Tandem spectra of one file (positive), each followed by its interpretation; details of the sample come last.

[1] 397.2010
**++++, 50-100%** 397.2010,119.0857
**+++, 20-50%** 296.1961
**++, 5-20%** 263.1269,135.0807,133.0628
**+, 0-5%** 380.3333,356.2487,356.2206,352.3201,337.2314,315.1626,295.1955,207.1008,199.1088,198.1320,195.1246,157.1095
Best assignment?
Composition C24H29O5+; not identified further. This scan alone may not settle the call. Estimated probability 0.93. RT = 126 s.
Candidates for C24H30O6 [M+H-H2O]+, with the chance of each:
  0.17 Dimethyldibenzylidene sorbitol, Cc1ccc(C2OC3COC(c4ccc(C)c(C)c4)OC3C(C(O)CO)O2)cc1C
  0.06 Cc1ccc(C)c(C2OC3COC(c4cc(C)ccc4C)OC3C(C(O)CO)O2)c1
  0.77 none of these

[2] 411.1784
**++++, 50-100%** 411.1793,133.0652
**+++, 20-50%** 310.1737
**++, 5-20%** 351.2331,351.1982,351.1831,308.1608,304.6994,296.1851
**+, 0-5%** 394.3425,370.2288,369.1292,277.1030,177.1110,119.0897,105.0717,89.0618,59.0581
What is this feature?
Tentative composition C24H27O6+. RT = 126 s

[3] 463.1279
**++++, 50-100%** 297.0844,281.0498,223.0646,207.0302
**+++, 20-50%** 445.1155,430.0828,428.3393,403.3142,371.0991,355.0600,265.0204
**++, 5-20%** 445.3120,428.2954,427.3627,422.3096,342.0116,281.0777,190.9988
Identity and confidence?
Likely siloxane background ion. This scan alone may not settle the call. Estimated probability 0.93. RT = 127 s

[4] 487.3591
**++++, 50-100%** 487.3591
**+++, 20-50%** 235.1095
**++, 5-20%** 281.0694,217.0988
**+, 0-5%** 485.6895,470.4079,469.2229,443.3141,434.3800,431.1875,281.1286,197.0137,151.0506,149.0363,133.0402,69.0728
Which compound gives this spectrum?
Composition C25H52NaO7+; not identified further. Another ion of the same compound would help confirm this. RT = 127 s

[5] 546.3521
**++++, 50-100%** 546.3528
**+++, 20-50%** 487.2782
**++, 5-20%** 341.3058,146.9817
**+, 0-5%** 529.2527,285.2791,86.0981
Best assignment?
Likely the lipid LPC 18:0 (C26H54NO7P, [M+Na]+). Estimated probability 0.74. RT = 127 s

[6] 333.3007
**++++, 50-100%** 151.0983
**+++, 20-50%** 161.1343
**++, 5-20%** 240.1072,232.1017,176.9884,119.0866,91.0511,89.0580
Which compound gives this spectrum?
Composition C19H41O4+; not identified further. This scan alone may not settle the call. RT = 129 s

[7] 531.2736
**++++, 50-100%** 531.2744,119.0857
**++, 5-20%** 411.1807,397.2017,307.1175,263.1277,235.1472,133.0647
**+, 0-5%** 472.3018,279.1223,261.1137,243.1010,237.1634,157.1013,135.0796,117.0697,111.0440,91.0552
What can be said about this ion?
Tentative composition C33H39O6+. Another ion of the same compound would help confirm this. Estimated probability 0.88. RT = 129 s

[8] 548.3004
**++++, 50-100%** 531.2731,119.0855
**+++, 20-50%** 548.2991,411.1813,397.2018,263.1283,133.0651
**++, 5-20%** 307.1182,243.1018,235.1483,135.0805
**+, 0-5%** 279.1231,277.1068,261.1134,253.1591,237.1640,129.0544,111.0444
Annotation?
Ion C33H42NO6+, likely [M+NH4]+ of C33H38O6; structure open. Estimated probability 0.88. RT = 129 s

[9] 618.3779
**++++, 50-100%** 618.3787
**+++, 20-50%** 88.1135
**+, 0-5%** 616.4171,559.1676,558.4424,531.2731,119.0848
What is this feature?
Formula candidates: C38H52NO6+ 0.12. Fragments with one fitting formula: 88.1135 C5H14N+. RT = 130 s

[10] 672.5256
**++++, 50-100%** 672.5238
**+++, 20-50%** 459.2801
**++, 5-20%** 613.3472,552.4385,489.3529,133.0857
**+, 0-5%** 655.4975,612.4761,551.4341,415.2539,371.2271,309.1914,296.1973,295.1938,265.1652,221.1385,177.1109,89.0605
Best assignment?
Ion C34H74NO11+, likely [M+NH4]+ of C34H70O11; structure open. Likely class: Organooxygen compounds. Estimated probability 0.86. RT = 130 s.
Candidates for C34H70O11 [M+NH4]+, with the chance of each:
  0.35 CCCCCCCCCCCCCCOCCOCCOCCOCCOCCOCCOCCOCCOCCOCCO
  0.05 CCCCCCCCCCCCC(C)OCCOCCOCCOCCOCCOCCOCCOCCOCCOCCO (in silico)
  0.60 none of these

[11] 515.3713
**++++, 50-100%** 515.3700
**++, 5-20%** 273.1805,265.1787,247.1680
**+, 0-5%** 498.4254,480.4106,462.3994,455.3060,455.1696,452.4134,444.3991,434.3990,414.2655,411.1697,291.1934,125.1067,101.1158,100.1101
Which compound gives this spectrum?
Tentative composition C30H52NaO5+. This scan alone may not settle the call. Estimated probability 0.69. RT = 135 s

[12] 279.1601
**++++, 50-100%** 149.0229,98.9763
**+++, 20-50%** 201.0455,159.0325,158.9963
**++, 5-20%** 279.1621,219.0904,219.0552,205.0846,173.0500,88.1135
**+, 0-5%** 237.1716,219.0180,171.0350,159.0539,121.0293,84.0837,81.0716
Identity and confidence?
Likely calcium adduct ion: CaC10H27N2O4+. Estimated probability 0.73. RT = 136 s

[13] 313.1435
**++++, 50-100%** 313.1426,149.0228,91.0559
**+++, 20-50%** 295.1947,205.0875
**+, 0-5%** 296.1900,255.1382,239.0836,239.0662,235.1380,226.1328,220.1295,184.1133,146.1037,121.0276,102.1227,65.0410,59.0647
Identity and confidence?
[M+H]+ of C19H20O4; probably Benzyl butyl phthalate, CCCCOC(=O)c1ccccc1C(=O)OCc1ccccc1 or a near isomer. Likely class: Benzene and substituted derivatives. This scan alone may not settle the call. Estimated probability 0.79. RT = 137 s.
Candidates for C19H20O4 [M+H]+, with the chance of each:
  0.79 Benzyl butyl phthalate, CCCCOC(=O)c1ccccc1C(=O)OCc1ccccc1
  0.21 none of these

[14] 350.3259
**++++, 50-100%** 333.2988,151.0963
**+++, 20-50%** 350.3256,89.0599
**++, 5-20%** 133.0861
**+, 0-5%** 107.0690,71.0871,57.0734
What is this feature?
Tentatively 2-[2-(2-tridecoxyethoxy)ethoxy]ethanol, CCCCCCCCCCCCCOCCOCCOCCO or a related isomer (C19H40O4, [M+NH4]+). Likely class: Organooxygen compounds. Estimated probability 0.51. RT = 137 s.
Candidates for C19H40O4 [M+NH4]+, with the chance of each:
  0.51 2-[2-(2-tridecoxyethoxy)ethoxy]ethanol, CCCCCCCCCCCCCOCCOCCOCCO
  0.49 none of these

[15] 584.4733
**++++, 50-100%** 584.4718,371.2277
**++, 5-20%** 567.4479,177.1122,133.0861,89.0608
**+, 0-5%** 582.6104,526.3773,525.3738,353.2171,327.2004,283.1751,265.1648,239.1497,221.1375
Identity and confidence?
Tentatively CCCCCCCCCCCCCCOCCOCCOCCOCCOCCOCCOCCOCCO or a related isomer (C30H62O9, [M+NH4]+). Likely class: Organooxygen compounds. Estimated probability 0.51. RT = 138 s.
Candidates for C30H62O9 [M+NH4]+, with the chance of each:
  0.39 CCCCCCCCCCCCCCOCCOCCOCCOCCOCCOCCOCCOCCO
  0.05 CCCCCCCCCCCCC(C)OCCOCCOCCOCCOCCOCCOCCOCCO (in silico)
  0.56 none of these

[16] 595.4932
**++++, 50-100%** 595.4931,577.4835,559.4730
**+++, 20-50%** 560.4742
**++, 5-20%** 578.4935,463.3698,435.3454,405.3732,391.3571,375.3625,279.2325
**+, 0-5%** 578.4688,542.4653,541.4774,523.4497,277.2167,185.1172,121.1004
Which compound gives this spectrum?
Ion C36H67O6+, likely [M+H]+ of C36H66O6; structure open. Estimated probability 0.86. RT = 138 s

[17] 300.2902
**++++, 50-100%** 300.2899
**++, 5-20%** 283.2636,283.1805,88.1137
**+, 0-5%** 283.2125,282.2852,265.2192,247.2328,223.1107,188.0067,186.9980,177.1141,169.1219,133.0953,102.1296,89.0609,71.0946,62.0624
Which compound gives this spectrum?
Composition C18H38NO2+; not identified further. This scan alone may not settle the call. RT = 139 s

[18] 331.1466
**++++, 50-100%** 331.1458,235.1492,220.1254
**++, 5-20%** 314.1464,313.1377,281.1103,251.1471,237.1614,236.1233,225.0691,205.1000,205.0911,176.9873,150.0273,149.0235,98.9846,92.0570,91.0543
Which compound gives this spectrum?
Formula candidates: C18H23N2O2S+ 0.40. Precursor loses H2O to 313.1377. Fragments with one fitting formula: 91.0543 C7H7+. RT = 139 s

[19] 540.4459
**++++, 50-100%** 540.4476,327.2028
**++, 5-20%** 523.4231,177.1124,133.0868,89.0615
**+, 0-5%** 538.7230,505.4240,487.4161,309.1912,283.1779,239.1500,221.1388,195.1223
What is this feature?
Ion C28H62NO8+, likely [M+NH4]+ of C28H58O8; structure open. Estimated probability 0.87. RT = 140 s.
Candidates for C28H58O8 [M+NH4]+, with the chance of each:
  0.26 CCCCCCCCCCCCCCOCCOCCOCCOCCOCCOCCOCCO
  0.06 CCCCCCCCCCCCC(C)OCCOCCOCCOCCOCCOCCOCCO (in silico)
  0.68 none of these

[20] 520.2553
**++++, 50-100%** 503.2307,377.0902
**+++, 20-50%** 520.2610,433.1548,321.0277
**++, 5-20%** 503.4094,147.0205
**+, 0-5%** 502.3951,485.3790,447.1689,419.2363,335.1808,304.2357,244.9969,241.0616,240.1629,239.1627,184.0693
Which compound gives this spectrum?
Formula candidates: C31H35N3NaO3+ 0.10. Precursor loses NH3 to 503.2307. RT = 147 s

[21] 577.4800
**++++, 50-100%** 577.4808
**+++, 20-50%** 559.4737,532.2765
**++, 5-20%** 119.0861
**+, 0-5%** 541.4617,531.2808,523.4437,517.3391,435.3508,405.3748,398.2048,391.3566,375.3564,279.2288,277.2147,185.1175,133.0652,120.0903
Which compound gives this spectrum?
Tentative composition C36H65O5+. This scan alone may not settle the call. Estimated probability 0.83. RT = 147 s

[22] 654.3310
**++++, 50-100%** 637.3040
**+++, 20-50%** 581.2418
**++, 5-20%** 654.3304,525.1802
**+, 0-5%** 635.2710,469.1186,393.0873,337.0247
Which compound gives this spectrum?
[M+NH4]+ of C33H50O8P2; best candidate, uncertain: CC(C)(C)c1ccc(OP2(=O)OCC3(CO2)COP(=O)(Oc2ccc(C(C)(C)C)cc2C(C)(C)C)OC3)c(C(C)(C)C)c1. Estimated probability 0.63. RT = 148 s.
Candidates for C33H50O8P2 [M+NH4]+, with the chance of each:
  0.63 CC(C)(C)c1ccc(OP2(=O)OCC3(CO2)COP(=O)(Oc2ccc(C(C)(C)C)cc2C(C)(C)C)OC3)c(C(C)(C)C)c1
  0.37 none of these

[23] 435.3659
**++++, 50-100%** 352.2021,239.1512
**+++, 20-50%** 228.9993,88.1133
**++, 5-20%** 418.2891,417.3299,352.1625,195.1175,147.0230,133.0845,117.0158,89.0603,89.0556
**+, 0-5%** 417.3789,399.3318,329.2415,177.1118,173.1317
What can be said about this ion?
Tentative composition C24H51O6+. This scan alone may not settle the call. RT = 152 s

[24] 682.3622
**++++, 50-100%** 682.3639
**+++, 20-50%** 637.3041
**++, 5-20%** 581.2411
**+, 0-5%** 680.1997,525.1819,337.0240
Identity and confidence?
Formula candidates: C31H56NO15+ 0.21. Precursor loses C2H7N to 637.3041. RT = 153 s

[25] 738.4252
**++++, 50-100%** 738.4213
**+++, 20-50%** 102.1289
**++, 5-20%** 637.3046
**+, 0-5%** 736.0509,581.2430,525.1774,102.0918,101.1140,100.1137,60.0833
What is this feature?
Formula candidates: C35H64NO15+ 0.19. Fragments with one fitting formula: 102.1289 C6H16N+. RT = 154 s

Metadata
Run type: pooled QC
Method: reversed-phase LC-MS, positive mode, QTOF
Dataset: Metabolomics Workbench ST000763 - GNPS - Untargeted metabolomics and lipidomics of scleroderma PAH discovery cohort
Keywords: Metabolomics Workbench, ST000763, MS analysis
